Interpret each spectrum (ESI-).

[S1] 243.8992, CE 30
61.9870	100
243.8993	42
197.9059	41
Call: Reads as inorganic or metal-containing ion. A better scan would help confirm this. RT 14.0 min.

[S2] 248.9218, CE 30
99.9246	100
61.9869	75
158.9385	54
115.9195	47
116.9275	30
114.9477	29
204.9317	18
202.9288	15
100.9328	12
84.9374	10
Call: Reads as inorganic or metal-containing ion. RT 14.0 min.

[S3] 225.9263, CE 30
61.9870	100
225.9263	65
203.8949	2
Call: Reads as inorganic or metal-containing ion. RT 14.0 min.

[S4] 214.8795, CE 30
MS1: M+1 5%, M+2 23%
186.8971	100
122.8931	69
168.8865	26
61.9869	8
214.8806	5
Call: Reads as inorganic or metal-containing ion. RT 14.0 min.

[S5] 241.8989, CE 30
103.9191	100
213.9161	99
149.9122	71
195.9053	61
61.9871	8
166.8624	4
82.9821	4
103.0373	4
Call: Reads as inorganic or metal-containing ion. RT 14.0 min.

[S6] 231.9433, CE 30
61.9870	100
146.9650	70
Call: Reads as inorganic or metal-containing ion. RT 14.0 min.

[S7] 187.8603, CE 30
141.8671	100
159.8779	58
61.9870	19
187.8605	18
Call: Reads as inorganic or metal-containing ion. RT 14.0 min.

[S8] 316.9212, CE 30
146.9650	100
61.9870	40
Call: Reads as inorganic or metal-containing ion. RT 14.0 min.

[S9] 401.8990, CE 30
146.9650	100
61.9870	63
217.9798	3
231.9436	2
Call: Reads as salt cluster ion (N5O15Na4-). RT 14.0 min.

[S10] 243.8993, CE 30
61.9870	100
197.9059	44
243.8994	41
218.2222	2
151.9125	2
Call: Reads as inorganic or metal-containing ion. A better scan would help confirm this. RT 14.1 min.

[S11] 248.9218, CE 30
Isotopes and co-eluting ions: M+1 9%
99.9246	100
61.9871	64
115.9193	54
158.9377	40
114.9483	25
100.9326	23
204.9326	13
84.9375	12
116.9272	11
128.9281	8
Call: Reads as inorganic or metal-containing ion. RT 14.1 min.

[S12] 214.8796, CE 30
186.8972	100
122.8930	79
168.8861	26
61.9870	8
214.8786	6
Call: Reads as inorganic or metal-containing ion. RT 14.1 min.

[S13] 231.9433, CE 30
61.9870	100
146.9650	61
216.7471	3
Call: Reads as inorganic or metal-containing ion. RT 14.1 min.

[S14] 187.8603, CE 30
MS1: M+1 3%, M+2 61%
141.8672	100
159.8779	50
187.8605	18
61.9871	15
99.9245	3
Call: Reads as inorganic or metal-containing ion. RT 14.1 min.

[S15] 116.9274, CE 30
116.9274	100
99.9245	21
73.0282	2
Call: Reads as inorganic or metal-containing ion. A better scan would help confirm this. RT 14.1 min.

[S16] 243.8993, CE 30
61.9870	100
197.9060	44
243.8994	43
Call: Reads as inorganic or metal-containing ion. A better scan would help confirm this. RT 14.1 min.

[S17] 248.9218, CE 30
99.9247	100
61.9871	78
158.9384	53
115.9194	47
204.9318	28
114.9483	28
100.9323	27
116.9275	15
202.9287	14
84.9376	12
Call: Reads as inorganic or metal-containing ion. RT 14.1 min.

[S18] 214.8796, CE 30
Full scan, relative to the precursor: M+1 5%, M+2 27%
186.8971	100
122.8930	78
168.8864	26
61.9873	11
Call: Reads as inorganic or metal-containing ion. RT 14.1 min.

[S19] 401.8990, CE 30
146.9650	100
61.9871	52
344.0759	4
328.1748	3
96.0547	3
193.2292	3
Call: Reads as inorganic or metal-containing ion. RT 14.1 min.

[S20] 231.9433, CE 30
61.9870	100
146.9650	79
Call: Reads as inorganic or metal-containing ion. RT 14.1 min.

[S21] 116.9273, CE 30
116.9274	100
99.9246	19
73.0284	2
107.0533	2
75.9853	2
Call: Reads as inorganic or metal-containing ion. RT 14.1 min.

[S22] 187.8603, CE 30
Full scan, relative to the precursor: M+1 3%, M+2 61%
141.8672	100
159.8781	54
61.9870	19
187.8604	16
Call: Reads as inorganic or metal-containing ion. RT 14.1 min.

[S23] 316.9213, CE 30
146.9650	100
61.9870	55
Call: Reads as inorganic or metal-containing ion. RT 14.1 min.

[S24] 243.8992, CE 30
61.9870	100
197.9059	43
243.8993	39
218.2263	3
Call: Reads as inorganic or metal-containing ion. A better scan would help confirm this. RT 14.2 min.

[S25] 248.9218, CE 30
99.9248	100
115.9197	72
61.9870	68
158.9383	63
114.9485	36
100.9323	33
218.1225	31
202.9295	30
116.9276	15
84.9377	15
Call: Reads as inorganic or metal-containing ion. RT 14.2 min.

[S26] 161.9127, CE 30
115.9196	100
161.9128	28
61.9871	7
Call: Reads as inorganic or metal-containing ion. A better scan would help confirm this. RT 14.2 min.

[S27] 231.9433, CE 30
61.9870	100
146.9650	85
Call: Reads as salt cluster ion (N3O9Na2-). RT 14.2 min.

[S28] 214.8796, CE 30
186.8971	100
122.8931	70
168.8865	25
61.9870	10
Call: Reads as inorganic or metal-containing ion. RT 14.2 min.

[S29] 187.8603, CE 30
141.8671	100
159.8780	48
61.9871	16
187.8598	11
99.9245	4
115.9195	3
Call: Reads as inorganic or metal-containing ion. RT 14.2 min.

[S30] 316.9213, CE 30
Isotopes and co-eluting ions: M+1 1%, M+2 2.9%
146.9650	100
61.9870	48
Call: Reads as inorganic or metal-containing ion. RT 14.2 min.

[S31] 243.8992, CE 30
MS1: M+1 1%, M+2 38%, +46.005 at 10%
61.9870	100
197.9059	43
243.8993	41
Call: Reads as inorganic or metal-containing ion. A better scan would help confirm this. RT 14.2 min.

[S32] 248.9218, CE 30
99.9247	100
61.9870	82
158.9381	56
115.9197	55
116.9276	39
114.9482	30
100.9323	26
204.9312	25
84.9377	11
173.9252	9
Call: Reads as inorganic or metal-containing ion. RT 14.2 min.

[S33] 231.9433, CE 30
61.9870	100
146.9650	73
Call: Reads as inorganic or metal-containing ion. RT 14.2 min.

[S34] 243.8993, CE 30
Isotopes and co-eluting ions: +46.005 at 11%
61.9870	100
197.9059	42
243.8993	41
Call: Reads as inorganic or metal-containing ion. RT 14.3 min.

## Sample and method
Organism or sample type: Arabidopsis thaliana
Acquired on: Thermo Q Exactive HF hybrid Orbitrap
Method: HILIC amide, negative mode
Material: plant tissue
Study: Arabidopsis Nit1 knockout metabolomics
